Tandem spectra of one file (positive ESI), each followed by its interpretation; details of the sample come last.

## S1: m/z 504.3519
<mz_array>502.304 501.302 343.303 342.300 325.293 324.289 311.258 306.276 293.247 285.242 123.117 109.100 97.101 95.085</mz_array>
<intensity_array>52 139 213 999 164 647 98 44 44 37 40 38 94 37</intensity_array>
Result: Mass differences fit C6H10O5 to 342.300, C6H12O6 to 324.289. Small ions: 97.101 C7H13+. Formula: undetermined. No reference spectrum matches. Elutes at 313 s.

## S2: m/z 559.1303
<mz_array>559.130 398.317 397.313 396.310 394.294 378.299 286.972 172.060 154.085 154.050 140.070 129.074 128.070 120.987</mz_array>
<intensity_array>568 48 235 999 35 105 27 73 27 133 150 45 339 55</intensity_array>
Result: Small ions: 172.060 C7H10NO4+, 154.050 C7H8NO3+, 140.070 C7H10NO2+, 128.070 C6H10NO2+. Formula: undetermined. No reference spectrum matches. Elutes at 545 s.

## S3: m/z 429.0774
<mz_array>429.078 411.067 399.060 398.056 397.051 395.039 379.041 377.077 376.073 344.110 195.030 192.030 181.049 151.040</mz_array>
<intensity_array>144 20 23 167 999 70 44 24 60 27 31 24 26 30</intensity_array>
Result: Ion C19H18NaO10+, likely [M+Na]+ of C19H18O10; structure open. Elutes at 207 s.
Annotated peaks: 397.051 = C18H14NaO9+ (loss of CH4O); 429.078 = C19H18NaO10+ precursor
Candidates for C19H18O10 [M+Na]+, with the chance of each: Aspermicrone A, COC1OC2(OCc3c(C)c(O)c(O)c(O)c32)C(=O)c2c(O)c(O)c(O)c(C)c21: 0.10; not listed: 0.90

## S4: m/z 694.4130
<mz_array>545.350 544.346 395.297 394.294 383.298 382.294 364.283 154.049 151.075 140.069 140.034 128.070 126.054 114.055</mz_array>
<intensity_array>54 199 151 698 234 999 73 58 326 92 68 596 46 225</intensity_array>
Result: Ion C37H60NO11+, likely [M+H]+ of C37H59NO11; structure open. Elutes at 442 s.
Annotated peaks: 114.055 = C5H8NO2+; 126.054 = C6H8NO2+; 128.070 = C6H10NO2+; 140.034 = C6H6NO3+; 151.075 = C9H11O2+; 154.049 = C7H8NO3+; 364.283 = C22H38NO3+; 382.294 = C22H40NO4+; 394.294 = C23H40NO4+; 544.346 = C28H50NO9+

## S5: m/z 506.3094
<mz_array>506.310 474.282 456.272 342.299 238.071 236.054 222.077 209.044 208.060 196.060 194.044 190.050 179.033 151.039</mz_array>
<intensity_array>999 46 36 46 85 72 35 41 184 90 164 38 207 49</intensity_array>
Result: Mass differences fit CH4O to 474.282. Formula: undetermined. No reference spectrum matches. Elutes at 327 s.

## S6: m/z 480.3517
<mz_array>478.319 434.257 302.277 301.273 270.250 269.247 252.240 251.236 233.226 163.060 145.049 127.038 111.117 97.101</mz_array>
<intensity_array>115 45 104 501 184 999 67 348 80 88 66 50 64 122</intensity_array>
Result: Ion C24H50NO8+, likely [M+NH4]+ of C24H46O8; structure open. Elutes at 391 s.
Annotated peaks: 97.101 = C7H13+; 111.117 = C8H15+; 127.038 = C6H7O3+; 145.049 = C6H9O4+; 163.060 = C6H11O5+; 233.226 = C17H29+; 251.236 = C17H31O+; 269.247 = C17H33O2+; 301.273 = C18H37O3+

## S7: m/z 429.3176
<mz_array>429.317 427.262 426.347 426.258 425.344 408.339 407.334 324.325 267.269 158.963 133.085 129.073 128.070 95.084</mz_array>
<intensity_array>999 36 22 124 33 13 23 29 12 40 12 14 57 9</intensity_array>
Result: Best ion formula, uncertain: C22H46NaO6+. Another ion of the same compound would help confirm this. Elutes at 462 s.

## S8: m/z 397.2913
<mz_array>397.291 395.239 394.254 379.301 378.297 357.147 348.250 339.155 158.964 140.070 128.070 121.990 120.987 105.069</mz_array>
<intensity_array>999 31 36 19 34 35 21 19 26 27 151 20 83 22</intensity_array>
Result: Small ions: 140.070 C7H10NO2+, 128.070 C6H10NO2+, 105.069 C8H9+. Formula: undetermined. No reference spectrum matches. Elutes at 566 s.

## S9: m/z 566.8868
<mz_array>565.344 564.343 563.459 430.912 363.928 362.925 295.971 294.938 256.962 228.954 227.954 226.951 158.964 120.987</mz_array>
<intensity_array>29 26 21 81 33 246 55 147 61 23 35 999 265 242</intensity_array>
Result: Reads as inorganic or metal-containing ion. This scan alone may not settle the call. Elutes at 672 s.

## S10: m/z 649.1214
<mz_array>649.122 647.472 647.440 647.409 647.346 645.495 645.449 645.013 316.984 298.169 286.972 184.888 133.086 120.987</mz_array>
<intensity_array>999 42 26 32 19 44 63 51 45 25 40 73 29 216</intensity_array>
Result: Reads as inorganic or metal-containing ion. This scan alone may not settle the call. Elutes at 587 s.

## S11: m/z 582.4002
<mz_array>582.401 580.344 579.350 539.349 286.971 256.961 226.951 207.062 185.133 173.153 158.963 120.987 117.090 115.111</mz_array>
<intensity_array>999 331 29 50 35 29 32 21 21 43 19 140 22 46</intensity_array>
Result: Small ions: 173.153 C10H21O2+, 117.090 C6H13O2+, 115.111 C7H15O+. Formula: undetermined. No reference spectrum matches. Elutes at 626 s.

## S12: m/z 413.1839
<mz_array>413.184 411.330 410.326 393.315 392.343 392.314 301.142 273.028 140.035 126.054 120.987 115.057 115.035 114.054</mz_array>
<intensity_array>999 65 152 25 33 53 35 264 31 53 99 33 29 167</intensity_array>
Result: [M+Na]+ of C22H31O4P; a weak lead is Isodecyl diphenyl phosphate, CC(C)CCCCCCCOP(=O)(Oc1ccccc1)Oc1ccccc1 or something close to it. Elutes at 526 s.

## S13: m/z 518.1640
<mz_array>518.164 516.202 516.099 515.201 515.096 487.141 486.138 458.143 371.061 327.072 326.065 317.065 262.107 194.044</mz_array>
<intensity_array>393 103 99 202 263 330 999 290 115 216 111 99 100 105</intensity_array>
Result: Best ion formula, uncertain: C25H28NO11+. Another ion of the same compound would help confirm this. Elutes at 230 s.
Annotated peaks: 194.044 = C9H8NO4+; 262.107 = C14H16NO4+; 317.065 = C16H13O7+; 326.065 = C17H12NO6+; 327.072 = C17H13NO6+•; 371.061 = C18H13NO8+•; 458.143 = C23H24NO9+ (loss of C2H4O2); 486.138 = C24H24NO10+ (loss of CH4O); 518.164 = C25H28NO11+ precursor

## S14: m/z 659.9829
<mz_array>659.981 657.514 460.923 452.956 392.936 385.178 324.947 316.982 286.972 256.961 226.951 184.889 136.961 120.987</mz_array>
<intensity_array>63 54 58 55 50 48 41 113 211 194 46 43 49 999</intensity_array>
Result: Reads as inorganic or metal-containing ion. Elutes at 674 s.

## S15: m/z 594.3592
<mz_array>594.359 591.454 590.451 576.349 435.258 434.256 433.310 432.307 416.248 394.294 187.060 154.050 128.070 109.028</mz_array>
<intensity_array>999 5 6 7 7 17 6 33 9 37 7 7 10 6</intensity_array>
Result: Ion C30H53NNaO9+, likely [M+Na]+ of C30H53NO9; structure open. Another ion of the same compound would help confirm this. Elutes at 421 s.
Annotated peaks: 109.028 = C6H5O2+; 128.070 = C6H10NO2+; 187.060 = C8H11O5+; 394.294 = C23H40NO4+; 432.307 = C24H43NNaO4+; 576.349 = C30H51NNaO8+ (loss of H2O); 594.359 = C30H53NNaO9+ precursor

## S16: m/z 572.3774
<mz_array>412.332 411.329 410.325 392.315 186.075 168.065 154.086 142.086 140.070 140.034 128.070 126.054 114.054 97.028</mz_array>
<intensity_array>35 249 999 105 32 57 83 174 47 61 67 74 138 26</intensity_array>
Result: Ion C30H54NO9+, likely [M+H]+ of C30H53NO9; structure open. Elutes at 420 s.
Annotated peaks: 114.054 = C5H8NO2+; 126.054 = C6H8NO2+; 128.070 = C6H10NO2+; 140.034 = C6H6NO3+; 140.070 = C7H10NO2+; 142.086 = C7H12NO2+; 154.086 = C8H12NO2+; 168.065 = C8H10NO3+; 392.315 = C24H42NO3+; 410.325 = C24H44NO4+

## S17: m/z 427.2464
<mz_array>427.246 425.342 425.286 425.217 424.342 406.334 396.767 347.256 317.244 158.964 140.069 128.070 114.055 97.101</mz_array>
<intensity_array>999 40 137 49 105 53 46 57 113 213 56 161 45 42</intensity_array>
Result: Small ions: 128.070 C6H10NO2+, 114.055 C5H8NO2+, 97.101 C7H13+. Formula: undetermined. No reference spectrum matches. Elutes at 502 s.

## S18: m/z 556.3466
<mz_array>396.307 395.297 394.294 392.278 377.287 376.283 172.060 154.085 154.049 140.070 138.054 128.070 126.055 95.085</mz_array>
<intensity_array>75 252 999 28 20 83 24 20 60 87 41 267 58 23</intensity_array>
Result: Best ion formula, uncertain: C29H50NO9+. Elutes at 365 s.
Annotated peaks: 126.055 = C6H8NO2+; 128.070 = C6H10NO2+; 138.054 = C7H8NO2+; 140.070 = C7H10NO2+; 154.049 = C7H8NO3+; 376.283 = C23H38NO3+; 394.294 = C23H40NO4+

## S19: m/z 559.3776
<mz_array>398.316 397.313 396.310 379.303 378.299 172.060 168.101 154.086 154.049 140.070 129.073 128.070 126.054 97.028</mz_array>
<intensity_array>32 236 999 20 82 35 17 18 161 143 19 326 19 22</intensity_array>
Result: Small ions: 154.049 C7H8NO3+, 140.070 C7H10NO2+, 128.070 C6H10NO2+. Formula: undetermined. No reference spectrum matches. Elutes at 411 s.

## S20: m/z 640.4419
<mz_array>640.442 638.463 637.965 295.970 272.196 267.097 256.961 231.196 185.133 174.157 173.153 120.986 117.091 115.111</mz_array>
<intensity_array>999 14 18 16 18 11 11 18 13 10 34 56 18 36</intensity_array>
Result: Small ions: 173.153 C10H21O2+, 117.091 C6H13O2+, 115.111 C7H15O+. Formula: undetermined. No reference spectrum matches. Elutes at 655 s.

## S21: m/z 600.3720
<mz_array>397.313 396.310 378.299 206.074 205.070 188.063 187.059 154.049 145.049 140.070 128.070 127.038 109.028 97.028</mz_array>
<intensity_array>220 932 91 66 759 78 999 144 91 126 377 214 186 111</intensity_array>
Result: [M+H]+ of C31H53NO10; a weak lead is Epicoccamide B, CC(=O)OC1C(O)C(CO)OC(OCCCCCCCCCCCCCCC(C)C(O)=C2C(=O)C(C)N(C)C2=O)C1O or something close to it. Class: Fatty Acyls. Elutes at 436 s.
Annotated peaks: 97.028 = C5H5O2+; 109.028 = C6H5O2+; 127.038 = C6H7O3+; 128.070 = C6H10NO2+; 140.070 = C7H10NO2+; 145.049 = C6H9O4+; 154.049 = C7H8NO3+; 187.059 = C8H11O5+; 205.070 = C8H13O6+; 378.299 = C23H40NO3+; 396.310 = C23H42NO4+
Candidates for C31H53NO10 [M+H]+, with the chance of each: epicoccamide C, CC(=O)OCC1OC(OCCCCCCCCCCCCCCC(C)C(O)=C2C(=O)C(C)N(C)C2=O)C(O)C(O)C1O: 0.14; Epicoccamide B, CC(=O)OC1C(O)C(CO)OC(OCCCCCCCCCCCCCCC(C)C(O)=C2C(=O)C(C)N(C)C2=O)C1O: 0.09; not listed: 0.77

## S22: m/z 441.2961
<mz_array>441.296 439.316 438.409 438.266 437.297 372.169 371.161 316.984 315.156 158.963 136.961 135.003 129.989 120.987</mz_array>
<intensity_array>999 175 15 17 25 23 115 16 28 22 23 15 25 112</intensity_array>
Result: Composition C26H42NaO4+; not identified further. This scan alone may not settle the call. Elutes at 631 s.

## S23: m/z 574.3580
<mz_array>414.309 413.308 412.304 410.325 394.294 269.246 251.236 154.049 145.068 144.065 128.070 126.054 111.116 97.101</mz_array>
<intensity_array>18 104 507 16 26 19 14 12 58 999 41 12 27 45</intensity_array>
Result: Mass differences fit C6H10O5 to 412.304. Small ions: 144.065 C6H10NO3+. Formula: undetermined. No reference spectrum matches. Elutes at 355 s.

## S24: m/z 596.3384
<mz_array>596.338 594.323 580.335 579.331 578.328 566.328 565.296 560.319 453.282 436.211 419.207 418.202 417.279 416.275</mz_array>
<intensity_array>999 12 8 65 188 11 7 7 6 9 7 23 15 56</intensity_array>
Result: Mass differences fit H2O to 578.328, C6H12O6 to 416.275. Formula: undetermined. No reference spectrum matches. Elutes at 372 s.

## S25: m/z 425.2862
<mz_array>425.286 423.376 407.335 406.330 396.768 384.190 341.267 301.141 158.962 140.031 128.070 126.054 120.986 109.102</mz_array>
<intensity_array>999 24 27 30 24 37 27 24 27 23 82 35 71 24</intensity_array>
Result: Small ions: 128.070 C6H10NO2+, 126.054 C6H8NO2+. Formula: undetermined. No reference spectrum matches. Elutes at 519 s.

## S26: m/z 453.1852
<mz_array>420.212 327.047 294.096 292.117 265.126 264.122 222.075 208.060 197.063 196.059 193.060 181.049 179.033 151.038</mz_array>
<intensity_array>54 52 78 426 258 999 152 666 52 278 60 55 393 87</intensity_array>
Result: Ion C21H29N2O9+, likely [M+H]+ of C21H28N2O9; structure open. Class: Carboxylic acids and derivatives. Elutes at 186 s.
Annotated peaks: 151.038 = C8H7O3+; 179.033 = C9H7O4+; 181.049 = C9H9O4+; 193.060 = C9H9N2O3+; 196.059 = C9H10NO4+; 208.060 = C10H10NO4+; 222.075 = C11H12NO4+; 264.122 = C14H18NO4+; 292.117 = C15H18NO5+; 294.096 = C14H16NO6+

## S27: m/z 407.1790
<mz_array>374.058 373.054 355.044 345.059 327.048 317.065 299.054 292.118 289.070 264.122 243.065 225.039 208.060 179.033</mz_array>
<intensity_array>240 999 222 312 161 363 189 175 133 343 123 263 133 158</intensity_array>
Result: Reads as metal adduct ion. Elutes at 185 s.

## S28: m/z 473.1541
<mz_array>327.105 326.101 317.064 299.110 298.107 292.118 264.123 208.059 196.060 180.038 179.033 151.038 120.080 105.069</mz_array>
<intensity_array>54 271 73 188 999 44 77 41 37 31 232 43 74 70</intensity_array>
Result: Small ions: 120.080 C8H10N+, 105.069 C8H9+. Formula: undetermined. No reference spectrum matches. Elutes at 174 s.

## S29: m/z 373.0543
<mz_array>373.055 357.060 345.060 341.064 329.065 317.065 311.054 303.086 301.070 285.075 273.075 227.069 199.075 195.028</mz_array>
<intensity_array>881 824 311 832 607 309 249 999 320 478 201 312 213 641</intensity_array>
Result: Ion C18H13O9+, likely [M+H]+ of C18H12O9; structure open. Elutes at 183 s.
Annotated peaks: 195.028 = C9H7O5+; 227.069 = C14H11O3+; 273.075 = C15H13O5+ (loss of C3O4); 285.075 = C16H13O5+ (loss of C2O4); 301.070 = C16H13O6+ (loss of C2O3); 311.054 = C17H11O6+ (loss of CH2O3); 317.065 = C16H13O7+ (loss of C2O2); 329.065 = C17H13O7+ (loss of CO2); 345.060 = C17H13O8+ (loss of CO); 373.055 = C18H13O9+ precursor

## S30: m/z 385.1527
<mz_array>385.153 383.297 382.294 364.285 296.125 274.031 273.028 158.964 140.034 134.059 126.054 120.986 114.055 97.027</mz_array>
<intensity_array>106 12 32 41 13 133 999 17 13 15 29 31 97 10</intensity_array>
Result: Likely 2-Ethylhexyl diphenyl phosphate, CCCCC(CC)COP(=O)(Oc1ccccc1)Oc1ccccc1 (C20H27O4P, [M+Na]+). Class: Organic phosphoric acids and derivatives. This scan alone may not settle the call. Elutes at 484 s.
Annotated peaks: 273.028 = C12H11NaO4P+; 385.153 = C20H27NaO4P+ precursor
Candidates for C20H27O4P [M+Na]+, with the chance of each: 2-Ethylhexyl diphenyl phosphate, CCCCC(CC)COP(=O)(Oc1ccccc1)Oc1ccccc1: 0.80; not listed: 0.20

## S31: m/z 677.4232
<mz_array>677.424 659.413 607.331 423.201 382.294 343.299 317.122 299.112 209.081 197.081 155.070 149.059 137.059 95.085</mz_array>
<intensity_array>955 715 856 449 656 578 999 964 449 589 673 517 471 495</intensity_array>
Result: [M+H]+ of C38H60O10; a weak lead is CCC(C)C(O)C(C)C=C(C)C=CCC(C)C(O)C(C)C=C(C)C=CC(O)C(C)(C)c1cc(O)c(C2OC(CO)CC(O)C2O)c(=O)o1 or something close to it. Class: Prenol lipids. Elutes at 441 s.
Annotated peaks: 95.085 = C7H11+; 137.059 = C8H9O2+; 149.059 = C9H9O2+; 155.070 = C8H11O3+; 197.081 = C10H13O4+; 209.081 = C11H13O4+; 299.112 = C14H19O7+; 317.122 = C14H21O8+; 343.299 = C24H39O+; 423.201 = C22H31O8+; 659.413 = C38H59O9+ (loss of H2O); 677.424 = C38H61O10+ precursor

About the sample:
Source given for the study: culture-fungus
Acquired on: maXis
Study design: A deep-sea marine fungus from Antarctic trench sediment was grown on rice medium and extracted with methanol. The extract was separated by vacuum liquid chromatography into fractions, which were analysed by LC-MS.
Medium: rice
Material: fungal culture extract on rice medium
Method: maXis QTOF LC-MS
Data set: Deep Sea Marine Fungus VLC Fractions
